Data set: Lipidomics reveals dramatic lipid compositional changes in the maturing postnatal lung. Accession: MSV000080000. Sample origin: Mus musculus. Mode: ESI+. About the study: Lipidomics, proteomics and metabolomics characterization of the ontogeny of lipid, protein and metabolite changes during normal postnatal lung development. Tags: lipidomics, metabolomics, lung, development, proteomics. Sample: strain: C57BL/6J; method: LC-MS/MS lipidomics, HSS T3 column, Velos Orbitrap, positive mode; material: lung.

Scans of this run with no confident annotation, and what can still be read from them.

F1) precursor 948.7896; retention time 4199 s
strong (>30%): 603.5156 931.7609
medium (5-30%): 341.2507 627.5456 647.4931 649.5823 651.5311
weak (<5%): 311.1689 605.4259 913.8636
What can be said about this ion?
Tentative composition C61H106NO6+. This scan alone may not settle the call.

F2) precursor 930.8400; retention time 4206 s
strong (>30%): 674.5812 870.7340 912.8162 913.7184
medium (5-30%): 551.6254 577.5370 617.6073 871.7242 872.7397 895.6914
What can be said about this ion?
Tentative composition C59H112NO6+.

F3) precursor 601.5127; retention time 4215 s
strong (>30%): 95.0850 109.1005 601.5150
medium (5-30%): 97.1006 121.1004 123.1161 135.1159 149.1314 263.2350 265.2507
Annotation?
Ion C39H69O4+, likely [M+H-H2O]+ of C39H70O5; structure open. Confidence 0.85.
Fragment ions: 601.5150: C39H69O4+ (precursor) | 265.2507: C18H33O+ | 263.2350: C18H31O+ | 149.1314: C11H17+ | 135.1159: C10H15+ | 123.1161: C9H15+ | 121.1004: C9H13+ | 109.1005: C8H13+ | 97.1006: C7H13+ | 95.0850: C7H11+

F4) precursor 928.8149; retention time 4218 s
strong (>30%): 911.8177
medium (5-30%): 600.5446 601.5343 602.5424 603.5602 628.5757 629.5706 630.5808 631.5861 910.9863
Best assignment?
Tentative composition C59H108NO6+. What was isolated is the M+2 isotope of that ion.

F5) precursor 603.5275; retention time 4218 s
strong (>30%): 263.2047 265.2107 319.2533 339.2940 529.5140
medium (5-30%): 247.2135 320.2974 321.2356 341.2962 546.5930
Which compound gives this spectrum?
The ion is C39H71O4+. This scan alone may not settle the call.

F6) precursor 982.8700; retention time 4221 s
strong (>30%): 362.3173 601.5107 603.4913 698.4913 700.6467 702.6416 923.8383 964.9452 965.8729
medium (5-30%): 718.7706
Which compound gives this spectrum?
The ion is C63H116NO6+.

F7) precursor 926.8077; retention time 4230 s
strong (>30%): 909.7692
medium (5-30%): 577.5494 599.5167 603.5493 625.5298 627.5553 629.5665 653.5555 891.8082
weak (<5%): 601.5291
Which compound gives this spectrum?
The ion is C59H108NO6+. This scan alone may not settle the call.

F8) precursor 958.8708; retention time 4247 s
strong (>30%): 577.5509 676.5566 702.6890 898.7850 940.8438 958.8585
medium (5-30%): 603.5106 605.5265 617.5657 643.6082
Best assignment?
Tentative composition C61H116NO6+.

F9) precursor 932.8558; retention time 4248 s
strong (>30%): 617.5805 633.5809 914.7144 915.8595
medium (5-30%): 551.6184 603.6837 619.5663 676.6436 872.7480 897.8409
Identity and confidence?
The ion is C59H114NO6+.

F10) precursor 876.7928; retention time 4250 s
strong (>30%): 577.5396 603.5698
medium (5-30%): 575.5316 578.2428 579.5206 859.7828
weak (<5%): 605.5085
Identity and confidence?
The ion is C55H106NO6+. This scan alone may not settle the call.

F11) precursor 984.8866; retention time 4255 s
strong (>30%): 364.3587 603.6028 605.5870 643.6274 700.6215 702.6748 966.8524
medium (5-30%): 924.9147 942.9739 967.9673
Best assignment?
The ion is C63H118NO6+.

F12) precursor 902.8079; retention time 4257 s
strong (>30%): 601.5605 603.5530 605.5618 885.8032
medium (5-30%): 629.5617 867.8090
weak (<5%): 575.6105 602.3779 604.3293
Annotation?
Tentative composition C57H108NO6+. Confidence 0.66.
Fragment ions: 603.5530: C36H75O6+

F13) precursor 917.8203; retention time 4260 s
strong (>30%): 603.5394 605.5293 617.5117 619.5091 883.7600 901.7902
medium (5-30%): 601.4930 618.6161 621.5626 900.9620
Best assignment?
Tentative composition C57H109N2O6+. This ion alone may not settle the call. Confidence 0.76.
Fragment ions: 901.7902: C56H105N2O6+ loss of CH4 | 618.6161: C41H80NO2+ | 617.5117: C39H69O5+

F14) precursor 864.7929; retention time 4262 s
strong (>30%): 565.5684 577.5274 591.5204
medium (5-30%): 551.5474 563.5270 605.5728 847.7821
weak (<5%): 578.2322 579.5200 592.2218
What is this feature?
The ion is C54H106NO6+.

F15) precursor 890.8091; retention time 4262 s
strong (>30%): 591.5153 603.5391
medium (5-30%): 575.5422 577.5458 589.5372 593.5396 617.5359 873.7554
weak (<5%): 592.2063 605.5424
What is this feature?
The ion is C56H108NO6+.

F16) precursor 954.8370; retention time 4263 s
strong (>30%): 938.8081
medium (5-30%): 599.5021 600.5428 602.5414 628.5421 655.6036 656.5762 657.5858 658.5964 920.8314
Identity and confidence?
Tentative composition C61H112NO6+. Class: Glycerolipids. Confidence 0.59.
Fragment ions: 938.8081: C60H108NO6+ loss of CH4 | 656.5762: C39H78NO6+ | 600.5428: C40H72O3+•

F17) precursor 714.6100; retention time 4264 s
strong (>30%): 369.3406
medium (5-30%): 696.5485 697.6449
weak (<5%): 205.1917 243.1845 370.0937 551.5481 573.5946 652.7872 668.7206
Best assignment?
Tentative composition C49H80NO2+.

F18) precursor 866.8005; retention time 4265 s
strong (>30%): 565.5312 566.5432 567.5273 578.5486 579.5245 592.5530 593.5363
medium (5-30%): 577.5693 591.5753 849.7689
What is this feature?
Tentative composition C54H106NO6+. What was isolated is the M+2 isotope of that ion.

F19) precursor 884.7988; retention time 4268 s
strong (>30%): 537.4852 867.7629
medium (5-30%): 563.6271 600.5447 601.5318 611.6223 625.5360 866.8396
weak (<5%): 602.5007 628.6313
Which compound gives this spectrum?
Tentative composition C57H106NO5+.

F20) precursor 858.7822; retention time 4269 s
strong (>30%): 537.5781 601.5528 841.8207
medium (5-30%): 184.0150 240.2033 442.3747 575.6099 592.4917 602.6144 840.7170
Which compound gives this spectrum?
Tentative composition C55H104NO5+.

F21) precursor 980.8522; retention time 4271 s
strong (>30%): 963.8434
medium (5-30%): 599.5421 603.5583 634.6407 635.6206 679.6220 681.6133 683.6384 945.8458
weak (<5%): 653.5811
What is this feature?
The ion is C63H114NO6+. This scan alone may not settle the call.

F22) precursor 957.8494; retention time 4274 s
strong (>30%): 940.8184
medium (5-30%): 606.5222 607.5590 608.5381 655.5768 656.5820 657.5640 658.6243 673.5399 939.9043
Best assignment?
The ion is C60H113N2O6+. This ion alone may not settle the call.

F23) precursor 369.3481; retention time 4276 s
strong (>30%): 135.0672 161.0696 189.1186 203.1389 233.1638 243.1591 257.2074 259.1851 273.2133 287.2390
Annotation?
The ion is C27H45+. This scan alone may not settle the call. Some main peaks are unassigned, so the spectrum may be mixed.

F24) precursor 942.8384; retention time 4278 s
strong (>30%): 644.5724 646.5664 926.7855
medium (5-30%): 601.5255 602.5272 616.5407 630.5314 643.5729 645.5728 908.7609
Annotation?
Tentative composition C60H112NO6+. Some main peaks are unassigned, so the spectrum may be mixed.

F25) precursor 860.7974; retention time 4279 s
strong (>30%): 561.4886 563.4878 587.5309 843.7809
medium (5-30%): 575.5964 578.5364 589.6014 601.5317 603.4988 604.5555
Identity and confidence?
Tentative composition C55H106NO5+. This ion alone may not settle the call.

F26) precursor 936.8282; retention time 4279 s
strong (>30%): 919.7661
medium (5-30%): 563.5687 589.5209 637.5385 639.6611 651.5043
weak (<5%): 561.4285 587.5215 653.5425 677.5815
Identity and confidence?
Tentative composition C61H110NO5+. This ion alone may not settle the call. Some main peaks are unassigned, so the spectrum may be mixed.

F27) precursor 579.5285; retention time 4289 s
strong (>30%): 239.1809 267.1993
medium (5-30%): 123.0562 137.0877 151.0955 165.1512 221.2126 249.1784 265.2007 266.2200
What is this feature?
The ion is C37H71O4+. This scan alone may not settle the call.

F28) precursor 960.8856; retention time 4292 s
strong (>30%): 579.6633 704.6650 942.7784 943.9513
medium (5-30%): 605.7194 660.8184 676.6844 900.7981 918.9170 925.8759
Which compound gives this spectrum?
Tentative composition C61H118NO6+.

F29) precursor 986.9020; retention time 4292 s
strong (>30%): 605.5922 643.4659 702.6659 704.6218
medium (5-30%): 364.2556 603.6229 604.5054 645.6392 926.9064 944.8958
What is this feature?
Tentative composition C63H120NO6+.

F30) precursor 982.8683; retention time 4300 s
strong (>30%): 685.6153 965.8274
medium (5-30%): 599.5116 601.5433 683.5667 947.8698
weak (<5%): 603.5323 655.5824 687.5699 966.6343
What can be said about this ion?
Tentative composition C63H116NO6+.

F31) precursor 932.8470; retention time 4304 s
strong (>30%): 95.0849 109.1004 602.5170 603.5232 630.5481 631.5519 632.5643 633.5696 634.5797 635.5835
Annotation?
Tentative composition C59H112NO6+. What was isolated is the M+2 isotope of that ion.

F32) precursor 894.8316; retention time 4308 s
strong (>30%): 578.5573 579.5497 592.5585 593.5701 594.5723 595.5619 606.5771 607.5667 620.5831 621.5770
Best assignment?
Tentative composition C56H110NO6+. What was isolated is the M+2 isotope of that ion.

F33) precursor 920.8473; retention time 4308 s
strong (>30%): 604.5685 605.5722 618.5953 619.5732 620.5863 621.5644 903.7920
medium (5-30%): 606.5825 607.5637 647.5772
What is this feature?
Tentative composition C58H112NO6+. What was isolated is the M+2 isotope of that ion.

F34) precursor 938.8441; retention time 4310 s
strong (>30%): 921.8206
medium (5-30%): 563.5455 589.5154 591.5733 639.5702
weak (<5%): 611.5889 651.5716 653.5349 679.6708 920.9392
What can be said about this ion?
Tentative composition C61H112NO5+. Confidence 0.54.
Fragment ions: 921.8206: C61H109O5+ loss of NH3 | 589.5154: C38H69O4+
